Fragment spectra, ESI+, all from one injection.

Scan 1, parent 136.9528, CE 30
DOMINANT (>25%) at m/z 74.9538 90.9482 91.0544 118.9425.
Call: Reads as inorganic or metal-containing ion. It comes off at 28.7 min.

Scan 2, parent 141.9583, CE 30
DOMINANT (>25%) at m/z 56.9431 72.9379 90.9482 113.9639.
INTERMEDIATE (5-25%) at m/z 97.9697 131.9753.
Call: Reads as inorganic or metal-containing ion. It comes off at 28.7 min.

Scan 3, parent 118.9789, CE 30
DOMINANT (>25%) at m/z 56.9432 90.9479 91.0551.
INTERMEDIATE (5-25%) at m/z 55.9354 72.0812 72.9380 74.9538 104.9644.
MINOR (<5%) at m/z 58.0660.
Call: Reads as inorganic or metal-containing ion. The spectrum may be mixed. It comes off at 28.7 min.

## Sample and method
Organism: Homo sapiens
Mass spectrometer: Agilent 6545 QTOF
Sample metadata: extract: 80% methanol; strain: MDA-MB-231; genotype: KDM2B knockdown (shKDM2B); material: breast cancer cells; chromatography: Reversed phase; Agilent InfityLab Poroshell 120 SB-C18 (100 x 2.1mm, 2.7um)
Title: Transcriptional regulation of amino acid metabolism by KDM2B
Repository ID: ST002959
